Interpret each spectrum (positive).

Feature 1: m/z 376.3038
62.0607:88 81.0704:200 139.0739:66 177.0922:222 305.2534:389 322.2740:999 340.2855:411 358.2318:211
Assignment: Best ion formula, uncertain: C20H42NO5+. Confidence 0.57. tR 18.4 min.
Fragment ions: m/z 340.2855 C20H38NO3+ (2 H2O lost) | m/z 322.2740 C20H36NO2+ (3 H2O lost) | m/z 177.0922 C11H13O2+ | m/z 81.0704 C6H9+ | m/z 62.0607 C2H8NO+
Chance of each structure: N-acetyl-3,5,11,18-tetrahydroxyoctadecyl-2-amine, CC(=O)NC(C)C(O)CC(O)CCCCCC(O)CCCCCCCO as [M+H]+ 0.22 | 13,14-dihydro Prostaglandin F1-alpha, CCCCCC(O)CCC1C(O)CC(O)C1CCCCCCC(=O)O as [M+NH4]+ 0.13 | other 0.65

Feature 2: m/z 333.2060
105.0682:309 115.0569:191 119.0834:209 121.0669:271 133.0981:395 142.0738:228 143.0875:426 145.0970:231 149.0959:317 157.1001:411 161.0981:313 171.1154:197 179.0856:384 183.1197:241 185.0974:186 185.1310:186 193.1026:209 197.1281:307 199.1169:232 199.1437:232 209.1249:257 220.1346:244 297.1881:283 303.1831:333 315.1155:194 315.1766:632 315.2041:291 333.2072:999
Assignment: Best ion formula, uncertain: C20H29O4+. Much of the strong signal is not assigned to this ion. tR 18.4 min.

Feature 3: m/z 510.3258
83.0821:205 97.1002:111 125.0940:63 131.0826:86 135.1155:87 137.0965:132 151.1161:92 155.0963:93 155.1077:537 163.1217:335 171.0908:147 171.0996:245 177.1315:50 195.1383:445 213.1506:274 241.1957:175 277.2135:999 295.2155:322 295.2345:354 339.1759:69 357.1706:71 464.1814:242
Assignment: Best ion formula, uncertain: C24H48NO10+. tR 18.5 min.

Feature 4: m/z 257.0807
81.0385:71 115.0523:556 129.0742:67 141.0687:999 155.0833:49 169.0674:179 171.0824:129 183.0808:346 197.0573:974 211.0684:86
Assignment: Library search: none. Formula: undetermined. Neutral losses: C2H2O3 to 183.0808, C3H2O3 to 171.0824. tR 18.5 min.

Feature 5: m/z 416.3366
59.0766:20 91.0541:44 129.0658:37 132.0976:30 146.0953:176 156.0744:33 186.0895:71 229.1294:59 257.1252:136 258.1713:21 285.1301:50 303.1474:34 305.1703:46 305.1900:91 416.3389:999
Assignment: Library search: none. Formula: undetermined. By mass alone: 129.0658 C5H9N2O2+, 91.0541 C7H7+. tR 18.5 min.

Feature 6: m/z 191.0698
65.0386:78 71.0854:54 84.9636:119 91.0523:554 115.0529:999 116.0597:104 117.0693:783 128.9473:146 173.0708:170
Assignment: Best ion formula, uncertain: C11H11O3+. This spectrum alone may not be enough to confirm it. tR 18.5 min.

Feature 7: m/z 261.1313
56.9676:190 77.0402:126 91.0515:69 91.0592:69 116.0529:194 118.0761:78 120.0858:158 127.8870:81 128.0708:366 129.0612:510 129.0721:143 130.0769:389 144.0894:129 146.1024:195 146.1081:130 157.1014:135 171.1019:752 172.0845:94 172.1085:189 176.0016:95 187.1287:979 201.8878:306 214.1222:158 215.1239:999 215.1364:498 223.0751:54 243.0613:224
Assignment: Best ion formula, uncertain: C15H18NO3+. What was isolated is the M+1 isotope of that ion. tR 18.5 min.

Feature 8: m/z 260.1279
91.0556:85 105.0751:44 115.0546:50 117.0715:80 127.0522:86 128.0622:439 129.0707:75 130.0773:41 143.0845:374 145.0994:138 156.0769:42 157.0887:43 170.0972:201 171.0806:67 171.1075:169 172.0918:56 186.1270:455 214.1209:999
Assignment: C15H18NO3+; most likely C15H17NO3 as [M+H]+. No structure assigned. Confidence 0.96. tR 18.5 min.
Fragment ions: m/z 186.1270 C13H16N+ (C2H2O3 lost) | m/z 171.0806 C12H11O+ (C3H7NO2 lost) | m/z 170.0972 C12H12N+ (C3H6O3 lost) | m/z 143.0845 C11H11+ | m/z 129.0707 C10H9+ | m/z 128.0622 C10H8+• | m/z 115.0546 C9H7+

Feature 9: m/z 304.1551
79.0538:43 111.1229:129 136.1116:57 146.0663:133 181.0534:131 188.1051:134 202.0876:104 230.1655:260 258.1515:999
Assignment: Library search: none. Candidate ion formulas, none certain: C14H26NO4S+ (51% of fragment height). Neutral losses: CH2O2 to 258.1515. tR 18.5 min.

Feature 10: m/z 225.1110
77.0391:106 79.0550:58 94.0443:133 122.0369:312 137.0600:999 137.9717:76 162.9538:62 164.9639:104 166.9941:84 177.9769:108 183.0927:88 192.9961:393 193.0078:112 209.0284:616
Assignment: Best ion formula, uncertain: C12H17O4+. This spectrum alone may not be enough to confirm it. Much of the strong signal is not assigned to this ion. tR 18.5 min.

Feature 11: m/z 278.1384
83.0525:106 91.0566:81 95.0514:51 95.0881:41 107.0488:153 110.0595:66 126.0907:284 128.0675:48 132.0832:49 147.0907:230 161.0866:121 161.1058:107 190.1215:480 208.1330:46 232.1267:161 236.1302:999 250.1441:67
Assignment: Best ion formula, uncertain: C15H20NO4+. Confidence 0.68. tR 18.6 min.
Fragment ions: m/z 250.1441 C14H20NO3+ (CO lost) | m/z 236.1302 C13H18NO3+ (C2H2O lost) | m/z 208.1330 C12H18NO2+ (C3H2O2 lost) | m/z 190.1215 C12H16NO+ (C3H4O3 lost) | m/z 126.0907 C7H12NO+ | m/z 110.0595 C6H8NO+ | m/z 107.0488 C7H7O+

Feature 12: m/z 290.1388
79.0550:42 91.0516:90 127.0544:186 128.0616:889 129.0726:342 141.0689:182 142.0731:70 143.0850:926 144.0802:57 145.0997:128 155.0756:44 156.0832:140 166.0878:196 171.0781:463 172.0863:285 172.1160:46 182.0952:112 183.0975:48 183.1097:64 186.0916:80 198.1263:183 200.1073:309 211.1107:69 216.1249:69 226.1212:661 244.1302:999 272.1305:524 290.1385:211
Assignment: C16H20NO4+; most likely C16H19NO4 as [M+H]+. No structure assigned. Confidence 0.94. tR 18.6 min.
Fragment ions: m/z 290.1385 precursor | m/z 272.1305 C16H18NO3+ (H2O lost) | m/z 226.1212 C12H18O4+• | m/z 211.1107 C15H15O+ (CH5NO3 lost) | m/z 200.1073 C13H14NO+ (C3H6O3 lost) | m/z 186.0916 C12H12NO+ | m/z 182.0952 C10H14O3+• | m/z 144.0802 C10H10N+ | m/z 143.0850 C11H11+ | m/z 141.0689 C11H9+ | m/z 128.0616 C10H8+• | m/z 127.0544 C10H7+ | m/z 79.0550 C6H7+

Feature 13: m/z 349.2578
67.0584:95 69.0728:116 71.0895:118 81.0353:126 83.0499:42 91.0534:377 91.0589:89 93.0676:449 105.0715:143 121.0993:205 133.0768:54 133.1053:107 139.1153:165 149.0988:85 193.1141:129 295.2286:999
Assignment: Best ion formula, uncertain: C18H37O6+. tR 18.6 min.

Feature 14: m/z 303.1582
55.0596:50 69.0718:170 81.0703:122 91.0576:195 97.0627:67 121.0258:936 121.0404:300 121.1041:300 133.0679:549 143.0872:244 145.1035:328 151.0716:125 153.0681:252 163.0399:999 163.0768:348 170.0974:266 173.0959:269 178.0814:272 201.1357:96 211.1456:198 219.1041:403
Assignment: Best ion formula, uncertain: C18H23O4+. Much of the strong signal is not assigned to this ion. tR 18.7 min.

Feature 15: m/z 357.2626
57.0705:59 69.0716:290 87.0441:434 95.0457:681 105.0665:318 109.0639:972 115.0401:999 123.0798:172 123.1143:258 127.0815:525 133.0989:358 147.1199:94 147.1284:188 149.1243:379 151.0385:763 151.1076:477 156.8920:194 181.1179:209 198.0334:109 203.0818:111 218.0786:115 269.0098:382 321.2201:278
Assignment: Best ion formula, uncertain: C20H37O5+. tR 18.7 min.

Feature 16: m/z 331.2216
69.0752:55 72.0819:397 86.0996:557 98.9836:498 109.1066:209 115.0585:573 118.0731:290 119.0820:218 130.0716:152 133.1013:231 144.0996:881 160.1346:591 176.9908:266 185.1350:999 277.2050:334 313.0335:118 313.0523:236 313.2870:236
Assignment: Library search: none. Formula: undetermined. By mass alone: 160.1346 C8H18NO2+, 133.1013 C10H13+, 72.0819 C4H10N+. tR 18.7 min.

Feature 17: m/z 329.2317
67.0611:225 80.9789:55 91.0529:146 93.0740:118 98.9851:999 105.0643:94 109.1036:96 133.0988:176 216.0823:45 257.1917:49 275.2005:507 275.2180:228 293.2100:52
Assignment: Best ion formula, uncertain: C18H33O5+. This spectrum alone may not be enough to confirm it. Much of the strong signal is not assigned to this ion. tR 18.7 min.

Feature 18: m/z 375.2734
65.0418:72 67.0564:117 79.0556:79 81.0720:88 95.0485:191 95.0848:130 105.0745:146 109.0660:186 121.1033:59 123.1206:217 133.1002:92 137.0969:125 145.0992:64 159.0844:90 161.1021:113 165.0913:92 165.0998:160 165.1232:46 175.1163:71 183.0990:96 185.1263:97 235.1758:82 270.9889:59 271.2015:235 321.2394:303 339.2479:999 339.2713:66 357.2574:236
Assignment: Best ion formula, uncertain: C20H39O6+. tR 18.7 min.

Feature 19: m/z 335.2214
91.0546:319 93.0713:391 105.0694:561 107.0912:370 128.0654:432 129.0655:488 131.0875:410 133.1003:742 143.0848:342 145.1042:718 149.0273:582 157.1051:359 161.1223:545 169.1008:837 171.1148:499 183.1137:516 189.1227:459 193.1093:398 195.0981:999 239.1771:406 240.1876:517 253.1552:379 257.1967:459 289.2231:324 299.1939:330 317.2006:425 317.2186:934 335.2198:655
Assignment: Composition C20H31O4+; not identified further. Much of the strong signal is not assigned to this ion. tR 18.8 min.

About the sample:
Source given for the study: vinegar
Acquired on: Agilent 5977B,  TripleTOF5600
Material: commercial vinegar
Dataset: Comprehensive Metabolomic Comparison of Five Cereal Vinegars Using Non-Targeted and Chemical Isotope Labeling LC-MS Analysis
